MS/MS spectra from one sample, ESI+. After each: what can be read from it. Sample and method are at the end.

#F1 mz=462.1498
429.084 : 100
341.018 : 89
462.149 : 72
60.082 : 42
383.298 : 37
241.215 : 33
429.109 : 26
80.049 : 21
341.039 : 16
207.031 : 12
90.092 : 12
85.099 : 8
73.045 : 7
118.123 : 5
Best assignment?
Reads as siloxane background ion. Estimated probability 0.95. It comes off at 761 s.

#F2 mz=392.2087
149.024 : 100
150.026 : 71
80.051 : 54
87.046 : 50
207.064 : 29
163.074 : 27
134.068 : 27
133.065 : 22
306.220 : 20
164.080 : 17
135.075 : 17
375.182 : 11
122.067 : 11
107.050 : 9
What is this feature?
Mass differences fit NH3 to 375.182. Fragments with one fitting formula: 107.050 C7H7O+, 80.051 C5H6N+. It comes off at 785 s.

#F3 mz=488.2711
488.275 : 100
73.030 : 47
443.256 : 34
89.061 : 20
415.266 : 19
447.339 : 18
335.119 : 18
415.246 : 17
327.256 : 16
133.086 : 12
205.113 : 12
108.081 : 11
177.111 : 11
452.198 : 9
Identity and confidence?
Ion formula probably C20H42NO12+. It comes off at 773 s.

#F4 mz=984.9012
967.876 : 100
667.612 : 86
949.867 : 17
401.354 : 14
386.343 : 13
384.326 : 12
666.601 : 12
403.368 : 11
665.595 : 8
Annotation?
Mass differences fit NH3 to 967.876, H2O + NH3 to 949.867. It comes off at 759 s.

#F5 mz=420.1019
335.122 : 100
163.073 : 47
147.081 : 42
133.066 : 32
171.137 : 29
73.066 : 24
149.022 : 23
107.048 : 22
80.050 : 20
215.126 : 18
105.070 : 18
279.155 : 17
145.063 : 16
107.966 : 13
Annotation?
Ion formula probably C19H16F6NO3+. Estimated probability 0.54. It comes off at 758 s.
Annotated peaks: 73.066 C4H9O+; 105.070 C8H9+; 107.048 C7H7O+; 149.022 C6H4F3O+; 163.073 C8H10F3+
Possible structures for C19H15F6NO3 [M+H]+ (probability): 0.23 COc1ccc(C(C)=O)cc1CC(=O)Nc1cc(C(F)(F)F)cc(C(F)(F)F)c1; 0.77 something else

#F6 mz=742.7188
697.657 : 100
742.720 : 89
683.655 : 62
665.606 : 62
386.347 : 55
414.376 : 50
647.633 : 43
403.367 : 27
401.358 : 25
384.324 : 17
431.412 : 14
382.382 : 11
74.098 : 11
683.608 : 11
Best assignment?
Fragments with one fitting formula: 74.098 C4H12N+. It comes off at 785 s.

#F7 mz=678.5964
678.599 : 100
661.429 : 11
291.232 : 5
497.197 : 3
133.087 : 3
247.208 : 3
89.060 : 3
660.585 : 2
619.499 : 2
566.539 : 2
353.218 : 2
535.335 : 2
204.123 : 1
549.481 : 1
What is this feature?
Ion formula probably C40H81NNaO5+. This ion alone may not settle the call. It comes off at 758 s.

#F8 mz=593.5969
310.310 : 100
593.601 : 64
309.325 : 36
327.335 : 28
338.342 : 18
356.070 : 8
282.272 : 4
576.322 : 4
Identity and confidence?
[M+H]+ of C38H76N2O2; probably CCCCCCCCCCCCCCCCCC(=O)NCCNC(=O)CCCCCCCCCCCCCCCCC or a near isomer. Likely class: Fatty Acyls. Estimated probability 0.74. It comes off at 769 s.
Annotated peaks: 309.325 C20H41N2+; 310.310 C20H40NO+; 327.335 C20H43N2O+; 338.342 C22H44NO+; 593.601 C38H77N2O2+ precursor
Possible structures for C38H76N2O2 [M+H]+ (probability): 0.74 CCCCCCCCCCCCCCCCCC(=O)NCCNC(=O)CCCCCCCCCCCCCCCCC; 0.26 something else

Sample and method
Source given for the study: unidentified soil organisms
Instrument: TripleTOF 5600
Study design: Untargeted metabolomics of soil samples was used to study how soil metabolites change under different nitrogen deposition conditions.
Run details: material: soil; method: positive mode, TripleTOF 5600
Title: Nitrogen deposition soil samples
Keywords: untargeted soil metabolomics
